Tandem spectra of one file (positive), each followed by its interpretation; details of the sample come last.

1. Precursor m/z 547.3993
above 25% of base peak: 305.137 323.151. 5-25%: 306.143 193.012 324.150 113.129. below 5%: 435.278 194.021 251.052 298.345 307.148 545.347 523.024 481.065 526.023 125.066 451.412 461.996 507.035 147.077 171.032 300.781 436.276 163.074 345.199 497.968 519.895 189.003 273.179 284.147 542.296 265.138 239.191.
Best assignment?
Ion C33H55O6+, likely [M+H]+ of C33H54O6; structure open. A better scan would help confirm this. Confidence 0.91. Observed at 431 s.
Fragment ions: 193.012: C9H5O5+; 305.137: C17H21O5+
Possible structures for C33H54O6 [M+H]+ (probability): Tris(2-ethylhexyl)trimellitate, CCCCC(CC)COC(=O)c1ccc(C(=O)OCC(CC)CCCC)c(C(=O)OCC(CC)CCCC)c1 0.20; trioctyl benzene-1,2,4-tricarboxylate, CCCCCCCCOC(=O)c1ccc(C(=O)OCCCCCCCC)c(C(=O)OCCCCCCCC)c1 0.17; CCCCCC(C)COC(=O)c1ccc(C(=O)OCCC(C)CCCC)c(C(=O)OCCCCC(C)CC)c1 0.03; trioctan-2-yl benzene-1,2,4-tricarboxylate, CCCCCCC(C)OC(=O)c1ccc(C(=O)OC(C)CCCCCC)c(C(=O)OC(C)CCCCCC)c1 0.03; something else 0.57

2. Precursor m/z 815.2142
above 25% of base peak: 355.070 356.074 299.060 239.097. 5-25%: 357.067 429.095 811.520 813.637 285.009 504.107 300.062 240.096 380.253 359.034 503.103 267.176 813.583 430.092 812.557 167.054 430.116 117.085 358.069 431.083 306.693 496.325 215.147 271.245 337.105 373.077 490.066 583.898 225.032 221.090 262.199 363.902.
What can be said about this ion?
Likely siloxane background ion. A better scan would help confirm this. Confidence 0.93. Observed at 410 s.

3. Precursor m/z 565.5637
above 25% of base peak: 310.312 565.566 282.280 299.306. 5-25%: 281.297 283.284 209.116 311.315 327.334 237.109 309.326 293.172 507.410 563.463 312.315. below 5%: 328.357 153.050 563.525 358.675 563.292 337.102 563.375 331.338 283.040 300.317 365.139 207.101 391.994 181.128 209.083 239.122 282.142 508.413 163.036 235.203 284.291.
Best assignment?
[M+H]+ of C36H72N2O2; probably N-[2-(hexadecanoylamino)ethyl]octadecanamide, CCCCCCCCCCCCCCCCCC(=O)NCCNC(=O)CCCCCCCCCCCCCCC or a near isomer. Confidence 0.71. Observed at 446 s.
Fragment ions: 281.297: C18H37N2+; 282.280: C18H36NO+; 299.306: C18H39N2O+; 309.326: C20H41N2+; 310.312: C20H40NO+; 327.334: C20H43N2O+; 565.566: C36H73N2O2+ precursor
Possible structures for C36H72N2O2 [M+H]+ (probability): N-[2-(hexadecanoylamino)ethyl]octadecanamide, CCCCCCCCCCCCCCCCCC(=O)NCCNC(=O)CCCCCCCCCCCCCCC 0.71; something else 0.29

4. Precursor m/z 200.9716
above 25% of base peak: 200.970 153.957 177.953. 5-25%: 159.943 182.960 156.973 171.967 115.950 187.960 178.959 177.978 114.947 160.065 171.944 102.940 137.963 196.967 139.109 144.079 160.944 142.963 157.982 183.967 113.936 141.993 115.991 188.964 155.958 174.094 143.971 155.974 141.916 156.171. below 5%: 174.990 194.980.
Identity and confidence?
Likely inorganic or metal-containing ion. A better scan would help confirm this. Confidence 0.78. Observed at 447 s.

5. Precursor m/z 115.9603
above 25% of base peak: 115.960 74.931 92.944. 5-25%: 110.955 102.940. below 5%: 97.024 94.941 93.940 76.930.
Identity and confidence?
Likely inorganic or metal-containing ion. Confidence 0.80. Observed at 448 s.

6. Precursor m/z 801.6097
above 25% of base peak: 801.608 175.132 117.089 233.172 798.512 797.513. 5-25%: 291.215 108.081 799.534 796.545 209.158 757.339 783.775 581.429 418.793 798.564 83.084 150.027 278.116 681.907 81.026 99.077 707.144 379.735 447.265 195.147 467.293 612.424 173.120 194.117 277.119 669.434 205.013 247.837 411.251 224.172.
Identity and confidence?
Small ions: 108.081 C7H10N+, 83.084 C6H11+. Formula: undetermined. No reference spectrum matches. Observed at 409 s.

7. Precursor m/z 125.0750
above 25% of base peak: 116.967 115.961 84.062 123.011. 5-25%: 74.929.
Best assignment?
Likely inorganic or metal-containing ion. A better scan would help confirm this. Confidence 0.78. Observed at 447 s.

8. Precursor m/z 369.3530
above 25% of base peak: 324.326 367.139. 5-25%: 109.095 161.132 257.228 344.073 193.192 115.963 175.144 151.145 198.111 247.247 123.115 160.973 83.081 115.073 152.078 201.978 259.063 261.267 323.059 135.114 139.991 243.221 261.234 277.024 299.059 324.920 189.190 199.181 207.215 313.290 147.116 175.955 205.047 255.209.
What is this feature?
Ion formula C27H45+; adduct and structure open. A better scan would help confirm this. Observed at 418 s.

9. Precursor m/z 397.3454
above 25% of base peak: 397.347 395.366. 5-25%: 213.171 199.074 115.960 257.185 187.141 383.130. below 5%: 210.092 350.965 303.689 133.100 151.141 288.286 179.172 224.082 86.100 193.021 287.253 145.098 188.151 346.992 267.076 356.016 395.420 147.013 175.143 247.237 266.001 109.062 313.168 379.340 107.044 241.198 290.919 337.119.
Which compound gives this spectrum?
Ion formula C28H45O+; adduct and structure open. A better scan would help confirm this. Observed at 413 s.

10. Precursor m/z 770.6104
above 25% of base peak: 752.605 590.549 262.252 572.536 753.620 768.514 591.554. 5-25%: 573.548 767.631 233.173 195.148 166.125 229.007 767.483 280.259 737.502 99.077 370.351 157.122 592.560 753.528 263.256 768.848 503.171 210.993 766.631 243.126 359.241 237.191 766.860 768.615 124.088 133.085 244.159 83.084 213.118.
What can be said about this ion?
Ion C44H84NO9+, likely [M+H]+ of C44H83NO9; structure open. Class: Sphingolipids. Confidence 0.81. Observed at 416 s.
Fragment ions: 83.084: C6H11+; 157.122: C9H17O2+; 233.173: C12H25O4+; 262.252: C18H32N+; 359.241: C19H35O6+; 572.536: C38H70NO2+ (C6H14O7 lost); 573.548: C35H73O5+ (C9H11NO4 lost); 590.549: C38H72NO3+ (C6H12O6 lost); 592.560: C38H74NO3+ (C6H10O6 lost); 752.605: C44H82NO8+ (H2O lost)

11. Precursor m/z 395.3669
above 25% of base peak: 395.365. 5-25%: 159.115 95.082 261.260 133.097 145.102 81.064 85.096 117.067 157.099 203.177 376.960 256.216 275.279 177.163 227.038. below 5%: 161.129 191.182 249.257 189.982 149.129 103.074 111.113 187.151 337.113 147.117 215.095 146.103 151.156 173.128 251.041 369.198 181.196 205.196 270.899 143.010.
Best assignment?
Best ion formula, uncertain: C29H47+. A better scan would help confirm this. Observed at 402 s.

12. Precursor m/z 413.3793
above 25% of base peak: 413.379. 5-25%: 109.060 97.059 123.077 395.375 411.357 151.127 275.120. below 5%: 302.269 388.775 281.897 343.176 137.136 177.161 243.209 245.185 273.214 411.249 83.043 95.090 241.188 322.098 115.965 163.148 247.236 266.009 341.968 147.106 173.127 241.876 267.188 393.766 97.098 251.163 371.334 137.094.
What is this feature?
Best ion formula, uncertain: C29H49O+. A better scan would help confirm this. Observed at 432 s.

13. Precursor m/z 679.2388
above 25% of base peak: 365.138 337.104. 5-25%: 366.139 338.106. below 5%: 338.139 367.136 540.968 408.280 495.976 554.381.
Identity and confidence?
Candidate ion formulas, none certain: C36H39O13+, score 0.30. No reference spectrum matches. Observed at 435 s.

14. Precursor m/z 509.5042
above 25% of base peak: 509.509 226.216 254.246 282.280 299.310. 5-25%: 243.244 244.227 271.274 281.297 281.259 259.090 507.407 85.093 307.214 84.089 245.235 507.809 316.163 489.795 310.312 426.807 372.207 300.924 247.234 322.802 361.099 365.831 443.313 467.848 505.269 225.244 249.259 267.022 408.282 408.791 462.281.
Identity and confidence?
Candidate ion formulas, none certain: C32H65N2O2+, score 0.38. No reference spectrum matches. Observed at 423 s.

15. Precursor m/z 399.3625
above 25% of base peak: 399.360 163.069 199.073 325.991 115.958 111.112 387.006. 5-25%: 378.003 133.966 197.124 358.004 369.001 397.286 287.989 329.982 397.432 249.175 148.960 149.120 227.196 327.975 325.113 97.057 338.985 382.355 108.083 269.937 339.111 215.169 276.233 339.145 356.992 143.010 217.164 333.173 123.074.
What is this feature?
Best ion formula, uncertain: C28H47O+. A better scan would help confirm this. Much of the strong signal is not assigned to this ion. Observed at 419 s.

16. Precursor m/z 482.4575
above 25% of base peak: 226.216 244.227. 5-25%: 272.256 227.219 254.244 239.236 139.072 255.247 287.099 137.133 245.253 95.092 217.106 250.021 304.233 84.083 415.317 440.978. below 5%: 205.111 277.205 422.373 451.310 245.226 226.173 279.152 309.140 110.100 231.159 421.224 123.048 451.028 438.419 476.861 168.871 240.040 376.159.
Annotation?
Ion C30H60NO3+, likely [M+H]+ of C30H59NO3; structure open. Class: Fatty Acyls. A better scan would help confirm this. Confidence 0.89. Observed at 419 s.
Fragment ions: 137.133: C10H17+; 226.216: C14H28NO+; 239.236: C16H31O+; 244.227: C14H30NO2+; 245.226: C18H29+; 272.256: C16H34NO2+

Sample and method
Organism: Homo sapiens
MS platform: maXis
Material: skin
Clinical group: healthy
Study: DrugMetabolism
Tags: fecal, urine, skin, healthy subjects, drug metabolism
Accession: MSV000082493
